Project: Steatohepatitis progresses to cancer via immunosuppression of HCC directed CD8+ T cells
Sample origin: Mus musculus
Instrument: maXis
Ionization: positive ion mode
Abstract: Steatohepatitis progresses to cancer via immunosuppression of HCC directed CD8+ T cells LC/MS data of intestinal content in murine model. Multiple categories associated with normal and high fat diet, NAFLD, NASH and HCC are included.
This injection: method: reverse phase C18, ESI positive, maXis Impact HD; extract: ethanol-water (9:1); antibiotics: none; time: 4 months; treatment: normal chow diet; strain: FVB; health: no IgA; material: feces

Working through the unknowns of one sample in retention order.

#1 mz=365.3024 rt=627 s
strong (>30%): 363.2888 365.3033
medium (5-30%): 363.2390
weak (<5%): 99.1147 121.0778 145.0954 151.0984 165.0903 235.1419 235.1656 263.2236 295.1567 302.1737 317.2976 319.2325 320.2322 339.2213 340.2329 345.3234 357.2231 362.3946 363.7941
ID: Composition C21H42NaO3+; not identified further. Another ion of the same compound would help confirm this.

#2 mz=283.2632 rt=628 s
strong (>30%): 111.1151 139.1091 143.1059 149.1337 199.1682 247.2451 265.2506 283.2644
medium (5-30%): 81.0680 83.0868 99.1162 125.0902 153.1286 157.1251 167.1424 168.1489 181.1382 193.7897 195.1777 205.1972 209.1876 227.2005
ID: Composition C18H35O2+; not identified further.

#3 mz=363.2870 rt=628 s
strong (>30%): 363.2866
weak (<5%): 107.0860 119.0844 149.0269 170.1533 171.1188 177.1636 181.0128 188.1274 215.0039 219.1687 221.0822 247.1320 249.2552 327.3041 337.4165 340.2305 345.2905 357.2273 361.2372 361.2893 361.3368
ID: Ion formula probably C21H40NaO3+. Another ion of the same compound would help confirm this.

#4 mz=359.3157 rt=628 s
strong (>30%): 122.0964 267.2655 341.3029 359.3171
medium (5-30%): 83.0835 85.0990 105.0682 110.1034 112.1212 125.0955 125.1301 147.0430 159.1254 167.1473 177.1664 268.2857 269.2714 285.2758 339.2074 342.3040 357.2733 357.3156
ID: Ion formula probably C21H43O4+. Much of the strong signal is not assigned to this ion.

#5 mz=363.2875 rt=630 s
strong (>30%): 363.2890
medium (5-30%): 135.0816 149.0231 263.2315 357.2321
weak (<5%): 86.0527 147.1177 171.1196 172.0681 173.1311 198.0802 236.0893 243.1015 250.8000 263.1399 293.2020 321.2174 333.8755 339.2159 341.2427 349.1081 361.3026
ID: Ion formula probably C21H40NaO3+. Another ion of the same compound would help confirm this.

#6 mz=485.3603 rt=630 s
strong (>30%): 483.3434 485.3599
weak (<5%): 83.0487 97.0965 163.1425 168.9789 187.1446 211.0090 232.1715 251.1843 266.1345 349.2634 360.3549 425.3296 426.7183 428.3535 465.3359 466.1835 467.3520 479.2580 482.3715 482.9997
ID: Ion formula probably C29H50NaO4+. Another ion of the same compound would help confirm this.

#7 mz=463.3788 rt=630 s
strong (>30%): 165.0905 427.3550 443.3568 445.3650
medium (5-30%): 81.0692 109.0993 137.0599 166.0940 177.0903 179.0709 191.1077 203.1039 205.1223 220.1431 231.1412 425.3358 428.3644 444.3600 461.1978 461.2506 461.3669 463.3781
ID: Ion formula probably C29H51O4+.

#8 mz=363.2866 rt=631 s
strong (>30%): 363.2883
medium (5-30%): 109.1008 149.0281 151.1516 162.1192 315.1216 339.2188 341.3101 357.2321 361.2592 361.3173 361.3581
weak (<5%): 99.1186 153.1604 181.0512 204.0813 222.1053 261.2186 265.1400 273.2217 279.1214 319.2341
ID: Ion formula probably C21H40NaO3+. Another ion of the same compound would help confirm this.
